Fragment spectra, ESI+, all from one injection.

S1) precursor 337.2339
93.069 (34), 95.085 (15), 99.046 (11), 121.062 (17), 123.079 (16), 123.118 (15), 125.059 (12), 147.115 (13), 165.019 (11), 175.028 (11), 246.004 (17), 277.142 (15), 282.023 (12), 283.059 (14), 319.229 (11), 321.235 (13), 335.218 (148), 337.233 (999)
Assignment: Tentative composition C20H33O4+. A better scan would help confirm this. tR 5.7 min.

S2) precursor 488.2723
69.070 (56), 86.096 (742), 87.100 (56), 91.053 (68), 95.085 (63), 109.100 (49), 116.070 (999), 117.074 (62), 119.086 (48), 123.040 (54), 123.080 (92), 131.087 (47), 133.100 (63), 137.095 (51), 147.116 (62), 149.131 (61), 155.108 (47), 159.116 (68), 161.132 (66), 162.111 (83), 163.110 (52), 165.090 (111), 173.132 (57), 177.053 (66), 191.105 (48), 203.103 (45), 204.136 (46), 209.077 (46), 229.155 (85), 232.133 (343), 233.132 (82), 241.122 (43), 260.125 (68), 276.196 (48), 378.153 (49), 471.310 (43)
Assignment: C26H38N3O6+; most likely C26H37N3O6 as [M+H]+. No structure assigned. Likely class: Carboxylic acids and derivatives. tR 5.6 min.
Annotated peaks: 69.070 = C5H9+; 86.096 = C5H12N+; 91.053 = C7H7+; 95.085 = C7H11+; 109.100 = C8H13+; 116.070 = C5H10NO2+; 119.086 = C9H11+; 123.040 = C2H7N2O4+; 123.080 = C8H11O+; 133.100 = C10H13+; 137.095 = C9H13O+; 147.116 = C11H15+; 149.131 = C11H17+; 155.108 = C9H15O2+; 159.116 = C12H15+; 161.132 = C12H17+; 162.111 = C7H16NO3+; 165.090 = C10H13O2+; 173.132 = C13H17+; 203.103 = C8H15N2O4+; 204.136 = C13H18NO+; 209.077 = C6H13N2O6+; 229.155 = C11H21N2O3+; 232.133 = C14H18NO2+; 233.132 = C18H17+; 241.122 = C16H17O2+; 276.196 = C17H26NO2+

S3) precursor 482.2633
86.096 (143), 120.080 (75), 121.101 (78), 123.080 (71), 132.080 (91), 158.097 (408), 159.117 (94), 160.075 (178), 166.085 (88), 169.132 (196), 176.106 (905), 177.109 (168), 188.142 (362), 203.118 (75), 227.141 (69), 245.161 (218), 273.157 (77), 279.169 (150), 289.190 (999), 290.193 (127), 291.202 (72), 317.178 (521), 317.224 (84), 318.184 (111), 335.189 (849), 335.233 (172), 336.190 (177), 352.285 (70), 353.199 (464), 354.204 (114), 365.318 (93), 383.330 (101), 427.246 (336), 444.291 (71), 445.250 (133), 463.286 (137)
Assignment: Low-mass fragments fit 159.117 C12H15+, 158.097 C11H12N+, 132.080 C9H10N+, 121.101 C9H13+, 86.096 C5H12N+. Formula: undetermined. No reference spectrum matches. tR 5.2 min.

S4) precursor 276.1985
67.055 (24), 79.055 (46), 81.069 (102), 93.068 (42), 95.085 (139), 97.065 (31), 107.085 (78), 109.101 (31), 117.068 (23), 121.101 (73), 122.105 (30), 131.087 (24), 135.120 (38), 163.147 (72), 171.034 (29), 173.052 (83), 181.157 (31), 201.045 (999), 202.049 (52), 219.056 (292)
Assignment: Formula: undetermined. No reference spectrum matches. tR 5.2 min.

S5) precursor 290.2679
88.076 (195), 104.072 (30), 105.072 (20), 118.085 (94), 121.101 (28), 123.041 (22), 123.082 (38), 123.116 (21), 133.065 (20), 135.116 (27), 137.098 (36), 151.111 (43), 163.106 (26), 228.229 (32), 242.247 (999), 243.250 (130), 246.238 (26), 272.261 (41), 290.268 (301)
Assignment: C16H36NO3+; most likely C16H35NO3 as [M+H]+. No structure assigned. Likely class: Organonitrogen compounds. tR 5.4 min.
Ranked candidates for C16H35NO3 [M+H]+: 0.46 N,N-bis(2-hydroxyethyl)dodecan-1-amine oxide, CCCCCCCCCCCC[N+]([O-])(CCO)CCO; 0.54 something else
Annotated peaks: 88.076 = C4H10NO+; 118.085 = C5H12NO2+; 151.111 = C10H15O+; 242.247 = C15H32NO+; 290.268 = precursor

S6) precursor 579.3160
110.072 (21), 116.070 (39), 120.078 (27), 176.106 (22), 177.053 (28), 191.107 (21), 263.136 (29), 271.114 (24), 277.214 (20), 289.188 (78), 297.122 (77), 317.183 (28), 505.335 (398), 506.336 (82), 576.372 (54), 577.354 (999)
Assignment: Tentative composition C32H43N4O6+. Much of the strong signal is not assigned to this ion. tR 5.4 min.

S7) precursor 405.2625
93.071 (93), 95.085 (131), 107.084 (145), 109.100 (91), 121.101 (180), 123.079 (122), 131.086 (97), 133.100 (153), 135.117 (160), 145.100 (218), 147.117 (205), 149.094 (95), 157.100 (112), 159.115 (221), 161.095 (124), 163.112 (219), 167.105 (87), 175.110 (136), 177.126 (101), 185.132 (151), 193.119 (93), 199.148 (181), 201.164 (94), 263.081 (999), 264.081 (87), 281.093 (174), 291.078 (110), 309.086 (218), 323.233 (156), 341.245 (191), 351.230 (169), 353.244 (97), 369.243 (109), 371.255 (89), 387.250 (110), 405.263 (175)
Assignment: C24H37O5+; most likely C24H36O5 as [M+H]+. No structure assigned. A better scan would help confirm this. tR 5.2 min.
Ranked candidates for C24H36O5 [M+H]+: 0.08 CC(CCC(=O)O)C1CCC2C1(C)CCC1C23C=CC2(CC(O)CCC12C)OO3; 0.06 6,7-diketolithocholic acid, CC(CCC(=O)O)C1CCC2C3C(=O)C(=O)C4CC(O)CCC4(C)C3CCC12C; 0.03 CC(CCC(=O)O)C1CCC2C3CCC4CC(O)C(=O)C(=O)C4(C)C3CCC12C; 0.83 something else
Annotated peaks: 93.071 = C7H9+; 95.085 = C7H11+; 107.084 = C8H11+; 109.100 = C8H13+; 121.101 = C9H13+; 123.079 = C8H11O+; 131.086 = C10H11+; 133.100 = C10H13+; 135.117 = C10H15+; 145.100 = C11H13+; 147.117 = C11H15+; 149.094 = C10H13O+; 157.100 = C12H13+; 159.115 = C12H15+; 161.095 = C11H13O+; 163.112 = C11H15O+; 167.105 = C10H15O2+; 175.110 = C12H15O+; 177.126 = C12H17O+; 185.132 = C14H17+; 199.148 = C15H19+; 201.164 = C15H21+; 323.233 = C23H31O+; 341.245 = C23H33O2+; 351.230 = C24H31O2+; 369.243 = C24H33O3+; 387.250 = C24H35O4+; 405.263 = precursor

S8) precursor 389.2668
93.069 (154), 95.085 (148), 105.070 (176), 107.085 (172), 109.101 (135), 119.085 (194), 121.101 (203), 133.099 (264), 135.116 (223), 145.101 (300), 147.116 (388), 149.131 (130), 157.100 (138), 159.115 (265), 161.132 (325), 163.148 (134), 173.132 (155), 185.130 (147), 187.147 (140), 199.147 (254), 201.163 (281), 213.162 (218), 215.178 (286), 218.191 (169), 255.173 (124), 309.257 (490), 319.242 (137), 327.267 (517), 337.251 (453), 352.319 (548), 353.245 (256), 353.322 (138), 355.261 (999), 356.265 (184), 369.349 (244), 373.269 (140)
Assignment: Composition C24H37O4+; not identified further. Likely class: Steroids and steroid derivatives. tR 5.6 min.
Ranked candidates: 0.06 3,12-Diketocholanic acid, CC(CCC(=O)O)C1CCC2C3CCC4CC(=O)CCC4(C)C3CC(=O)C12C as [M+H]+; 0.05 3-alpha-7-beta-12-keto, CC(CCC(=O)O)C1CCC2C3C(O)CC4CC(O)CCC4(C)C3CC(=O)C12C as [M+H-H2O]+; 0.89 something else
Annotated peaks: 93.069 = C7H9+; 95.085 = C7H11+; 105.070 = C8H9+; 107.085 = C8H11+; 109.101 = C8H13+; 119.085 = C9H11+; 121.101 = C9H13+; 133.099 = C10H13+; 135.116 = C10H15+; 145.101 = C11H13+; 147.116 = C11H15+; 149.131 = C11H17+; 157.100 = C12H13+; 159.115 = C12H15+; 161.132 = C12H17+; 163.148 = C12H19+; 173.132 = C13H17+; 187.147 = C14H19+; 199.147 = C15H19+; 201.163 = C15H21+; 213.162 = C16H21+; 215.178 = C16H23+; 255.173 = C18H23O+; 309.257 = C23H33+; 327.267 = C23H35O+; 353.245 = C24H33O2+

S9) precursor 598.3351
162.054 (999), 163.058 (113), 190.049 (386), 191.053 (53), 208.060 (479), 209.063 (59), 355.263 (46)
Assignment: Tentative formulas, best first: C27H53NO11P+, score 0.21; C34H48NO8+, score 0.19. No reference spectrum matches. tR 5.7 min.

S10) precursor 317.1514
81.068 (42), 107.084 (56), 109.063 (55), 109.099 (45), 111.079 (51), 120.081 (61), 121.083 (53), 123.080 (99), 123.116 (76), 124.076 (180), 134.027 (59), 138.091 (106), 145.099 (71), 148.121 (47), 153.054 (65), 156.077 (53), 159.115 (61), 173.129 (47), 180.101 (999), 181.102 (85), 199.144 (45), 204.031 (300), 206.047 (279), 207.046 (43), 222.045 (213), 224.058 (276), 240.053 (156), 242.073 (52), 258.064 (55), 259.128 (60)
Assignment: Tentative formulas, best first: C14H25N2O4S+, score 0.09. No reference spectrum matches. tR 5.4 min.

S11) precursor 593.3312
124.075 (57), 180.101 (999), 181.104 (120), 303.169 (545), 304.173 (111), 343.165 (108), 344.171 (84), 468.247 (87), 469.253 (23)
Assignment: Tentatively Urobilinogen, CCC1=C(C)C(Cc2[nH]c(Cc3[nH]c(CC4NC(=O)C(C)=C4CC)c(C)c3CCC(=O)O)c(CCC(=O)O)c2C)NC1=O (C33H44N4O6, [M+H]+). Likely class: Tetrapyrroles and derivatives. tR 5.4 min.
Ranked candidates for C33H44N4O6 [M+H]+: 0.69 Urobilinogen, CCC1=C(C)C(Cc2[nH]c(Cc3[nH]c(CC4NC(=O)C(C)=C4CC)c(C)c3CCC(=O)O)c(CCC(=O)O)c2C)NC1=O; 0.06 CCC1=C(C)C(Cc2[nH]c(Cc3[nH]c(CC4NC(=O)C(CC)=C4C)c(C)c3CCC(=O)O)c(CCC(=O)O)c2C)NC1=O; 0.25 something else
Annotated peaks: 124.075 = C7H10NO+; 180.101 = C10H14NO2+; 303.169 = C17H23N2O3+

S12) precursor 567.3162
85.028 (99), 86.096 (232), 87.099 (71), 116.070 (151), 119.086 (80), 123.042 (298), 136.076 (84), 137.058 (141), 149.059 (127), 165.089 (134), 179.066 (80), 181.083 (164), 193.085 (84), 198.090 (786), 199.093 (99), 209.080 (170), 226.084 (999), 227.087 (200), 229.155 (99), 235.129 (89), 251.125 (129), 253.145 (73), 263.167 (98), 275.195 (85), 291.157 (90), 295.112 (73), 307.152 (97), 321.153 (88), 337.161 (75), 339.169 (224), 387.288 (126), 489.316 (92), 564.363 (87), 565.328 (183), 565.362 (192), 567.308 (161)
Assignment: Low-mass fragments fit 119.086 C9H11+, 116.070 C5H10NO2+, 86.096 C5H12N+. Formula: undetermined. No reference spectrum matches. tR 5.7 min.

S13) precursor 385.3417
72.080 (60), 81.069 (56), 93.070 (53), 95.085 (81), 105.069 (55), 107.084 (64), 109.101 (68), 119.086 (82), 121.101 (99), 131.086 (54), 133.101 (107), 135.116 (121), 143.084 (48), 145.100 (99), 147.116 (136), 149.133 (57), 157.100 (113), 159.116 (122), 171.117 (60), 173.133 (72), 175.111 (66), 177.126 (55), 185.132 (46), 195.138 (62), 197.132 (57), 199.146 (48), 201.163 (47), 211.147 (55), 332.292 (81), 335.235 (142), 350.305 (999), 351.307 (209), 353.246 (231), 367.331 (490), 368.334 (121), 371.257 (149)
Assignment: Tentative composition C22H45N2O3+. tR 5.3 min.
Annotated peaks: 72.080 = C4H10N+; 81.069 = C6H9+; 93.070 = C7H9+; 95.085 = C7H11+; 105.069 = C8H9+; 107.084 = C8H11+; 109.101 = C8H13+; 119.086 = C9H11+; 121.101 = C9H13+; 131.086 = C10H11+; 133.101 = C10H13+; 135.116 = C10H15+; 143.084 = C11H11+; 145.100 = C11H13+; 147.116 = C11H15+; 149.133 = C11H17+; 157.100 = C12H13+; 159.116 = C12H15+; 171.117 = C13H15+; 173.133 = C13H17+; 175.111 = C12H15O+; 177.126 = C12H17O+; 185.132 = C14H17+; 195.138 = C12H19O2+; 197.132 = C15H17+; 199.146 = C15H19+; 201.163 = C15H21+; 211.147 = C16H19+; 332.292 = C22H38NO+; 350.305 = C22H40NO2+; 367.331 = C22H43N2O2+

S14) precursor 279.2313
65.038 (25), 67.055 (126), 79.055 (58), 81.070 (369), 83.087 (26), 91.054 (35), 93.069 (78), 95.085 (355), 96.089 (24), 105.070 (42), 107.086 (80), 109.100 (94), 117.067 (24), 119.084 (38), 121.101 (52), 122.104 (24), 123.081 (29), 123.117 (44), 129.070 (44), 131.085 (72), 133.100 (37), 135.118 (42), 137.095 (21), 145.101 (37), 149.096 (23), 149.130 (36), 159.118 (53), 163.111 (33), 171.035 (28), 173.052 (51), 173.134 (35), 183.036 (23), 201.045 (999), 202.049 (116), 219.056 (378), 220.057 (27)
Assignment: Composition C18H31O2+; not identified further. tR 5.2 min.

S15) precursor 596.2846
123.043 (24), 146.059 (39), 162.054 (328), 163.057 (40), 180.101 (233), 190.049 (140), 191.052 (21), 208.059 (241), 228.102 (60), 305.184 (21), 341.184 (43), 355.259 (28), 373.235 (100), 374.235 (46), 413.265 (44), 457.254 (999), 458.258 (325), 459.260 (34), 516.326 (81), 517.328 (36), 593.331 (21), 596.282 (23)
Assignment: C28H47NNaO9S+; most likely C28H47NO9S as [M+Na]+. No structure assigned. This ion alone may not settle the call. tR 5.5 min.
Annotated peaks: 162.054 = C9H8NO2+; 180.101 = C10H14NO2+; 516.326 = C28H47NNaO6+; 596.282 = precursor

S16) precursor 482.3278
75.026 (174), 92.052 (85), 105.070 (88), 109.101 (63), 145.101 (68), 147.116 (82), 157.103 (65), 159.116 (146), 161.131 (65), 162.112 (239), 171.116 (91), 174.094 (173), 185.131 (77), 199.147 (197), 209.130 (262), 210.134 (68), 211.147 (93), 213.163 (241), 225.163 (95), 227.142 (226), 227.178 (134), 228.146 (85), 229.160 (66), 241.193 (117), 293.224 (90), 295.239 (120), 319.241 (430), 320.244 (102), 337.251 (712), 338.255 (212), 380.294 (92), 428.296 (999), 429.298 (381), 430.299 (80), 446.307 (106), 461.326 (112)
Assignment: Tentatively CSCCNC(=O)CCC(C)C1CCC2C3C(O)CC4CC(O)CCC4(C)C3CC(O)C12C (C27H47NO4S, [M+H]+). Likely class: Steroids and steroid derivatives. tR 5.5 min.
Ranked candidates for C27H47NO4S [M+H]+: 0.52 CSCCNC(=O)CCC(C)C1CCC2C3C(O)CC4CC(O)CCC4(C)C3CC(O)C12C; 0.09 CSCCNC(=O)CCC(C)C1CCC2C3C(O)C(O)C4CC(O)CCC4(C)C3CCC12C; 0.39 something else
Annotated peaks: 75.026 = C3H7S+; 92.052 = C3H10NS+; 105.070 = C8H9+; 109.101 = C8H13+; 145.101 = C11H13+; 147.116 = C11H15+; 157.103 = C9H17S+; 159.116 = C12H15+; 161.131 = C12H17+; 162.112 = C7H16NO3+; 171.116 = C13H15+; 174.094 = C8H16NOS+; 185.131 = C14H17+; 199.147 = C15H19+; 209.130 = C16H17+; 211.147 = C16H19+; 213.163 = C16H21+; 225.163 = C17H21+; 227.142 = C16H19O+; 227.178 = C17H23+; 241.193 = C18H25+; 319.241 = C24H31+; 337.251 = C24H33O+; 428.296 = C27H42NOS+; 446.307 = C27H44NO2S+

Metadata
Source: Mus musculus
Instrument: maXis
Preparation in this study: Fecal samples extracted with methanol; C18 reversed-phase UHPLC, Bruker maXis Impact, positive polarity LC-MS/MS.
Extract: methanol
Method: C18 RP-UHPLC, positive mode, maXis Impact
Material: feces
Study: SEED Mouse Fecal
Repository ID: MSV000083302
